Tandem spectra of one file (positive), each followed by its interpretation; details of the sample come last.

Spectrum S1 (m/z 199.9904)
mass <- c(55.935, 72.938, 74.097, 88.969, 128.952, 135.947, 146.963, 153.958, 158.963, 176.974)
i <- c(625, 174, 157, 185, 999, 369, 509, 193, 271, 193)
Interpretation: Likely inorganic or metal-containing ion. RT 4.1 min.

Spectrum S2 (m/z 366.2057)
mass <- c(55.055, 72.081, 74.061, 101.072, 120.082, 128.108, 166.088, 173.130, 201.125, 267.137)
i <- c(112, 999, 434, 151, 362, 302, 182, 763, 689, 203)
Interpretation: Tentatively Thr-Val-Phe, CC(C)C(NC(=O)C(N)C(C)O)C(=O)NC(Cc1ccccc1)C(=O)O or a related isomer (C18H27N3O5, [M+H]+). RT 3.9 min.
Possible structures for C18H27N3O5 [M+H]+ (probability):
0.26 Val-Thr-Phe, CC(C)C(N)C(=O)NC(C(=O)NC(Cc1ccccc1)C(=O)O)C(C)O
0.08 Thr-Val-Phe, CC(C)C(NC(=O)C(N)C(C)O)C(=O)NC(Cc1ccccc1)C(=O)O
0.66 other
Peaks:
201.125 = C9H17N2O3+
173.130 = C8H17N2O2+
166.088 = C9H12NO2+
128.108 = C7H14NO+
120.082 = C8H10N+
101.072 = C4H9N2O+
74.061 = C3H8NO+
72.081 = C4H10N+
55.055 = C4H7+

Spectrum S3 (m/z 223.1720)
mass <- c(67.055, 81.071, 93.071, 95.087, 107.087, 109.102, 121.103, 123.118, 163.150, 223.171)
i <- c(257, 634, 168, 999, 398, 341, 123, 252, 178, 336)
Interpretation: Likely formula C14H22O2 ([M+H]+, ion C14H23O2+). RT 4.1 min.
Peaks:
223.171 = C14H23O2+ (precursor)
163.150 = C12H19+
123.118 = C9H15+
121.103 = C9H13+
109.102 = C8H13+
107.087 = C8H11+
95.087 = C7H11+
93.071 = C7H9+
81.071 = C6H9+
67.055 = C5H7+

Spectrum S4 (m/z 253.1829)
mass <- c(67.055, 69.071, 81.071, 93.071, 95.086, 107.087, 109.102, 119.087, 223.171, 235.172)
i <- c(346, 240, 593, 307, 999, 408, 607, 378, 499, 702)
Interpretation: Likely formula C15H24O3 ([M+H]+, ion C15H25O3+). RT 4.1 min.
Peaks:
235.172 = C15H23O2+
223.171 = C14H23O2+
119.087 = C9H11+
109.102 = C8H13+
107.087 = C8H11+
95.086 = C7H11+
93.071 = C7H9+
81.071 = C6H9+
69.071 = C5H9+
67.055 = C5H7+

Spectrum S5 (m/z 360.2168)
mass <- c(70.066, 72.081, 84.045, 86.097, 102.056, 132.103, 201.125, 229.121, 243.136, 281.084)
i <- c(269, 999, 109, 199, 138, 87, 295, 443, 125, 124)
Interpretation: Likely formula C16H29N3O6 ([M+H]+, ion C16H30N3O6+). This scan alone may not settle the call. RT 3.9 min.
Peaks:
243.136 = C11H19N2O4+
132.103 = C6H14NO2+
102.056 = C4H8NO2+
86.097 = C5H12N+
84.045 = C4H6NO+
72.081 = C4H10N+
70.066 = C4H8N+

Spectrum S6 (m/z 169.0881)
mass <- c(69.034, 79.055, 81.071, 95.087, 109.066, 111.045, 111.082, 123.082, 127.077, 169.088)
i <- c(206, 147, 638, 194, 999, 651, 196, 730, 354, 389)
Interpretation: Ion formula probably C9H13O3+. This scan alone may not settle the call. RT 4.0 min.
Possible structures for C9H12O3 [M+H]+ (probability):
0.15 3-methyl-2-(3-oxobutyl)-2H-furan-5-one, CC(=O)CCC1OC(=O)C=C1C
0.03 Epoxyoxophorone, CC1(C)CC(=O)C2OC2(C)C1=O
0.03 2-(3-oxobutyl)cyclopentane-1,3-dione, CC(=O)CCC1C(=O)CCC1=O
0.79 other
Peaks:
169.088 = C9H13O3+ (precursor)
127.077 = C7H11O2+
123.082 = C8H11O+
111.082 = C7H11O+
111.045 = C6H7O2+
109.066 = C7H9O+
95.087 = C7H11+
81.071 = C6H9+
79.055 = C6H7+
69.034 = C4H5O+

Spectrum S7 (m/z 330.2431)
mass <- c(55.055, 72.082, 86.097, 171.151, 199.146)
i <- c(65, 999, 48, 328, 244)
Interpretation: Likely formula C16H31N3O4 ([M+H]+, ion C16H32N3O4+). This scan alone may not settle the call. RT 4.0 min.
Peaks:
171.151 = C9H19N2O+
86.097 = C5H12N+
72.082 = C4H10N+
55.055 = C4H7+

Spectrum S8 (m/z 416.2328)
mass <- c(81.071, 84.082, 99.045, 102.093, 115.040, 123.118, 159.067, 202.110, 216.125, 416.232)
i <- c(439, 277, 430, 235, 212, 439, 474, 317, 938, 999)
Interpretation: Likely formula C20H33NO8 ([M+H]+, ion C20H34NO8+). This scan alone may not settle the call. RT 3.9 min.
Peaks:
416.232 = C20H34NO8+ (precursor)
216.125 = C10H18NO4+
202.110 = C9H16NO4+
159.067 = C7H11O4+
123.118 = C9H15+
115.040 = C5H7O3+
102.093 = C5H12NO+
99.045 = C5H7O2+
84.082 = C5H10N+
81.071 = C6H9+

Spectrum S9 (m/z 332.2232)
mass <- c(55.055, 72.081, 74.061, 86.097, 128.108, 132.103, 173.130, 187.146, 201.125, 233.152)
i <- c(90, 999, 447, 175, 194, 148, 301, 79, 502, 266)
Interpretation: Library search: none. No confident formula. Low-mass fragments fit 86.097 C5H12N+, 74.061 C3H8NO+, 72.081 C4H10N+, 55.055 C4H7+. Possible markers: 86.097 (leucine or isoleucine immonium). RT 3.9 min.

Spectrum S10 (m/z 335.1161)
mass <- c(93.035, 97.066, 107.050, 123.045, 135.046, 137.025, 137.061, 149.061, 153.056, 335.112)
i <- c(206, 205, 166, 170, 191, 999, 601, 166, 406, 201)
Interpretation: Likely formula C17H18O7 ([M+H]+, ion C17H19O7+). RT 3.9 min.
Possible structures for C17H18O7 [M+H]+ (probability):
0.19 COc1cc(CO)ccc1OC(CO)C(=O)c1ccc(O)c(O)c1 (in silico)
0.81 other
Peaks:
335.112 = C17H19O7+ (precursor)
153.056 = C8H9O3+
149.061 = C9H9O2+
137.061 = C8H9O2+
137.025 = C7H5O3+
135.046 = C8H7O2+
123.045 = C7H7O2+
107.050 = C7H7O+
97.066 = C6H9O+
93.035 = C6H5O+

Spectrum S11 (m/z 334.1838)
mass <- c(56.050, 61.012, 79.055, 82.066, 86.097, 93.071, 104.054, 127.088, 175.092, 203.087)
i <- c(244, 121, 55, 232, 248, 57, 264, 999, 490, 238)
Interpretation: Likely formula C14H27N3O4S ([M+H]+, ion C14H28N3O4S+). This scan alone may not settle the call. RT 3.9 min.
Possible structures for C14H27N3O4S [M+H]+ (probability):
0.18 Ala-Met-Ile, CCC(C)C(NC(=O)C(CCSC)NC(=O)C(C)N)C(=O)O
0.82 other
Peaks:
175.092 = C7H15N2OS+
127.088 = C6H11N2O+
104.054 = C4H10NS+
93.071 = C7H9+
86.097 = C5H12N+
82.066 = C5H8N+
79.055 = C6H7+
61.012 = C2H5S+
56.050 = C3H6N+

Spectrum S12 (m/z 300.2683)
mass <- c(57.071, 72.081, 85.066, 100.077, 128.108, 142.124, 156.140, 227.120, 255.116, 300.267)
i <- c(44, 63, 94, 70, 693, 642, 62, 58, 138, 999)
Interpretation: Ion formula probably C16H34N3O2+. This scan alone may not settle the call. RT 4.1 min.
Peaks:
300.267 = C16H34N3O2+ (precursor)
156.140 = C9H18NO+
142.124 = C8H16NO+
128.108 = C7H14NO+
100.077 = C5H10NO+
85.066 = C5H9O+
72.081 = C4H10N+
57.071 = C4H9+

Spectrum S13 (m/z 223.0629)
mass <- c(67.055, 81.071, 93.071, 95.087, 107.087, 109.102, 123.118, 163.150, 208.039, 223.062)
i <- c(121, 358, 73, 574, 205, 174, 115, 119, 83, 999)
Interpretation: Ion formula C11H11O5+; adduct and structure open. RT 4.1 min.

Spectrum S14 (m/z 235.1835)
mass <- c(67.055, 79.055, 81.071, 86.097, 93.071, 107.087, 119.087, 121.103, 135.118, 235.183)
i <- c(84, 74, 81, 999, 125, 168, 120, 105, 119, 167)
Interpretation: Likely formula C14H22N2O ([M+H]+, ion C14H23N2O+). This scan alone may not settle the call. RT 4.1 min.
Peaks:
235.183 = C14H23N2O+ (precursor)
135.118 = C10H15+
121.103 = C9H13+
119.087 = C9H11+
107.087 = C8H11+
93.071 = C7H9+
86.097 = C5H12N+
81.071 = C6H9+
79.055 = C6H7+
67.055 = C5H7+

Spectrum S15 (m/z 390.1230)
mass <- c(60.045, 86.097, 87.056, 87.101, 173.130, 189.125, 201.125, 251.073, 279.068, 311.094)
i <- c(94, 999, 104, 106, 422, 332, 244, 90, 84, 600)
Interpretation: Ion formula probably C19H20NO8+. Another ion of the same compound would help confirm this. RT 4.0 min.
Peaks:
311.094 = C18H15O5+
279.068 = C17H11O4+
251.073 = C16H11O3+
201.125 = C14H17O+
86.097 = C5H12N+
60.045 = C2H6NO+

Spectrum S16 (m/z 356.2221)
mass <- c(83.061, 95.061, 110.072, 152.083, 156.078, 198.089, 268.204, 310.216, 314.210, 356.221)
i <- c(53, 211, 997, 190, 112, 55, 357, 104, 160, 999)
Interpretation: [M+H]+ of C17H29N3O5, probably N(alpha)-acetyl-N(tele)-(1,4-dihydroxynonan-3-yl)-histidine, CCCCCC(O)C(CCO)n1cnc(CC(NC(C)=O)C(=O)O)c1. RT 3.9 min.
Possible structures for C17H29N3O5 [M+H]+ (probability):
0.77 N(alpha)-acetyl-N(tele)-(1,4-dihydroxynonan-3-yl)-histidine, CCCCCC(O)C(CCO)n1cnc(CC(NC(C)=O)C(=O)O)c1
0.23 other
Peaks:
356.221 = C17H30N3O5+ (precursor)
314.210 = C15H28N3O4+
310.216 = C16H28N3O3+
268.204 = C14H26N3O2+
152.083 = C7H10N3O+
110.072 = C5H8N3+ histidine immonium
95.061 = C5H7N2+
83.061 = C4H7N2+

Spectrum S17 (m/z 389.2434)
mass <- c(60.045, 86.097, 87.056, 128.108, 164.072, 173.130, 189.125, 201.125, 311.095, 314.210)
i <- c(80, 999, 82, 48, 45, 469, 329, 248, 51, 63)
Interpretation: Likely formula C17H32N4O6 ([M+H]+, ion C17H33N4O6+). RT 4.0 min.
Peaks:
314.210 = C15H28N3O4+
189.125 = C8H17N2O3+
173.130 = C8H17N2O2+
164.072 = C9H10NO2+
128.108 = C7H14NO+
87.056 = C3H7N2O+
86.097 = C5H12N+
60.045 = C2H6NO+

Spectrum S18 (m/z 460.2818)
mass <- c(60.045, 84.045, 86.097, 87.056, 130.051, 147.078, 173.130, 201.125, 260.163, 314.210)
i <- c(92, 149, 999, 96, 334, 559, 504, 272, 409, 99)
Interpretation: Likely formula C20H37N5O7 ([M+H]+, ion C20H38N5O7+). This scan alone may not settle the call. RT 3.9 min.
Peaks:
260.163 = C11H22N3O4+
173.130 = C8H17N2O2+
147.078 = C5H11N2O3+
130.051 = C5H8NO3+
87.056 = C3H7N2O+
86.097 = C5H12N+
84.045 = C4H6NO+
60.045 = C2H6NO+

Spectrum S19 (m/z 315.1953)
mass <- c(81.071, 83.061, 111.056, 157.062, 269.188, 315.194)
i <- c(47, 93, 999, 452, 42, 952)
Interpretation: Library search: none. No confident formula. Low-mass fragments fit 111.056 C5H7N2O+, 83.061 C4H7N2+. RT 3.9 min.

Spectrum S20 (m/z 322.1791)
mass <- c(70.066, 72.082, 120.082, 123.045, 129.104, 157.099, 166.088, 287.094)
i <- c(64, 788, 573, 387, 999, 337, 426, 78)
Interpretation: Tentatively Val-Gly-Phe, CC(C)C(N)C(=O)NCC(=O)NC(Cc1ccccc1)C(=O)O or a related isomer (C16H23N3O4, [M+H]+). RT 4.0 min.
Possible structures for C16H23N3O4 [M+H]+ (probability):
0.67 Val-Gly-Phe, CC(C)C(N)C(=O)NCC(=O)NC(Cc1ccccc1)C(=O)O
0.33 other
Peaks:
166.088 = C9H12NO2+
157.099 = C7H13N2O2+
129.104 = C6H13N2O+
123.045 = C7H7O2+
120.082 = C8H10N+
72.082 = C4H10N+
70.066 = C4H8N+

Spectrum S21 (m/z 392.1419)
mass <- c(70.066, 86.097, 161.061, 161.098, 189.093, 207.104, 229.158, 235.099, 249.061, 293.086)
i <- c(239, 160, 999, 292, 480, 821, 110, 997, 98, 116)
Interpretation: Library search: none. No confident formula. Low-mass fragments fit 86.097 C5H12N+, 70.066 C4H8N+. Possible markers: 86.097 (leucine or isoleucine immonium), 70.066 (proline immonium). RT 3.9 min.

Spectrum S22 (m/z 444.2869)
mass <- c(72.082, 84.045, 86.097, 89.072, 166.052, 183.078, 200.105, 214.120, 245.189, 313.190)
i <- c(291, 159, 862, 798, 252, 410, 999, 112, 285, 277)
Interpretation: Likely formula C20H37N5O6 ([M+H]+, ion C20H38N5O6+). This scan alone may not settle the call. RT 4.1 min.
Peaks:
245.189 = C17H25O+
183.078 = C8H11N2O3+
166.052 = C8H8NO3+
89.072 = C3H9N2O+
86.097 = C5H12N+
84.045 = C4H6NO+
72.082 = C4H10N+

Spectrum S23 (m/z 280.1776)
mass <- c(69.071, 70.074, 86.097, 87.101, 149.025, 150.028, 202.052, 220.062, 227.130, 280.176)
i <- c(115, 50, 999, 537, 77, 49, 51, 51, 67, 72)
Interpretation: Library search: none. No confident formula. Low-mass fragments fit 86.097 C5H12N+, 69.071 C5H9+. Possible markers: 86.097 (leucine or isoleucine immonium). RT 4.0 min.

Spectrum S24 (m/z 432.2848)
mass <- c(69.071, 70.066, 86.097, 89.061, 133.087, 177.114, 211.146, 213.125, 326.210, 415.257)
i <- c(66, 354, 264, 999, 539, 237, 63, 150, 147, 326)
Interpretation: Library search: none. No confident formula. Neutral losses: NH3 to 415.257. Low-mass fragments fit 89.061 C4H9O2+, 86.097 C5H12N+, 70.066 C4H8N+, 69.071 C5H9+. Possible markers: 89.061 (polyethylene glycol unit), 86.097 (leucine or isoleucine immonium), 70.066 (proline immonium). RT 4.0 min.

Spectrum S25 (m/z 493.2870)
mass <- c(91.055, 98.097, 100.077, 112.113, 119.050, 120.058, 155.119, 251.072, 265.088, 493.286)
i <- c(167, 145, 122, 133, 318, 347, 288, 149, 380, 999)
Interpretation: Likely formula C28H36N4O4 ([M+H]+, ion C28H37N4O4+). RT 3.9 min.
Possible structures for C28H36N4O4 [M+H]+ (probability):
0.24 O=C1C2c3cc(ccc3OC2c2ccc(O)cc2)C2CC(O)=NCCCN1CCCCNCCCN2
0.20 O=C1CC2NCCCNCCCCN(CCCN1)C(=O)C=Cc1ccc(O)c(c1)Oc1ccc2cc1
0.06 O=C1CC2NCCCNCCCCN(CCCN1)C(=O)C1c3c(cccc32)OC1c1ccc(O)cc1
0.03 O=C1CC2NCCCCNCCCN(CCCN1)C(=O)C1c3cc2ccc3OC1c1ccc(O)cc1
0.47 other
Peaks:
493.286 = C28H37N4O4+ (precursor)
265.088 = C17H13O3+
251.072 = C16H11O3+
155.119 = C8H15N2O+
119.050 = C8H7O+
112.113 = C7H14N+
100.077 = C5H10NO+
98.097 = C6H12N+
91.055 = C7H7+

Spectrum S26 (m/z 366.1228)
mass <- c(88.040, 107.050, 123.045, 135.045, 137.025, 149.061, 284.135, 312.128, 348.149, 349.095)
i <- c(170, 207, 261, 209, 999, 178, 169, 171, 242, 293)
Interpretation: Ion formula probably C17H20NO8+. RT 4.0 min.
Possible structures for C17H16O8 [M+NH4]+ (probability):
0.21 crassifogenin C, O=C(c1ccc(O)c(O)c1)C(O)CC1(c2ccc(O)c(O)c2)OC1O
0.05 applanatumol D, O=C(CC12CCC3OC(=O)C(O)C31COC2=O)c1cc(O)ccc1O
0.74 other
Peaks:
349.095 = C17H17O8+
149.061 = C9H9O2+
137.025 = C7H5O3+
135.045 = C8H7O2+
123.045 = C7H7O2+
107.050 = C7H7O+

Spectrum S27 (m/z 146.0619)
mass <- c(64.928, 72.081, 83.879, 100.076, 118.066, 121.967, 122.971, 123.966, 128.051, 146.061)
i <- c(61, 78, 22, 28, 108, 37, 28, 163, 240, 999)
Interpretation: Ion formula probably C9H8NO+. This scan alone may not settle the call. RT 4.0 min.

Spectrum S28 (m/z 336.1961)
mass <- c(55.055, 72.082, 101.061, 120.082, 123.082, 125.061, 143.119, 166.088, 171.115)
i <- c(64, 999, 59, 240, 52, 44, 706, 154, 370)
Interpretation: Tentatively Ala-Val-Phe, CC(N)C(=O)NC(C(=O)NC(Cc1ccccc1)C(=O)O)C(C)C or a related isomer (C17H25N3O4, [M+H]+). RT 4.0 min.
Possible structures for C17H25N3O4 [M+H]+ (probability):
0.25 Ala-Val-Phe, CC(N)C(=O)NC(C(=O)NC(Cc1ccccc1)C(=O)O)C(C)C
0.07 Val-Ala-Phe, CC(NC(=O)C(N)C(C)C)C(=O)NC(Cc1ccccc1)C(=O)O
0.68 other
Peaks:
171.115 = C8H15N2O2+
166.088 = C9H12NO2+
143.119 = C7H15N2O+
125.061 = C7H9O2+
123.082 = C8H11O+
120.082 = C8H10N+
101.061 = C5H9O2+
72.082 = C4H10N+
55.055 = C4H7+

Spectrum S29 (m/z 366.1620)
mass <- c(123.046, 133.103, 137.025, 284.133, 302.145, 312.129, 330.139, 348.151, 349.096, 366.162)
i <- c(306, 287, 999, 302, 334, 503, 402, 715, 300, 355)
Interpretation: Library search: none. Tentative formulas, best first: C22H25NO2P+ (95% of fragment height). Top candidate: [M+H]+ of C22H24NO2P. Neutral losses: H2O to 348.151, 2 H2O to 330.139. RT 4.0 min.

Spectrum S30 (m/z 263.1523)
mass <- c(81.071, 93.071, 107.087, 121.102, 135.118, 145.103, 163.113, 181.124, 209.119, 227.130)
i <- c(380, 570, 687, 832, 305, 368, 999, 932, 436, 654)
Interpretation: Likely formula C12H22O6 ([M+H]+, ion C12H23O6+). This scan alone may not settle the call. RT 4.1 min.
Peaks:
227.130 = C12H19O4+
209.119 = C12H17O3+
181.124 = C11H17O2+
163.113 = C11H15O+
145.103 = C11H13+
135.118 = C10H15+
121.102 = C9H13+
107.087 = C8H11+
93.071 = C7H9+
81.071 = C6H9+

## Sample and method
Sample origin: Mus musculus
Acquired on: Q Exactive
Study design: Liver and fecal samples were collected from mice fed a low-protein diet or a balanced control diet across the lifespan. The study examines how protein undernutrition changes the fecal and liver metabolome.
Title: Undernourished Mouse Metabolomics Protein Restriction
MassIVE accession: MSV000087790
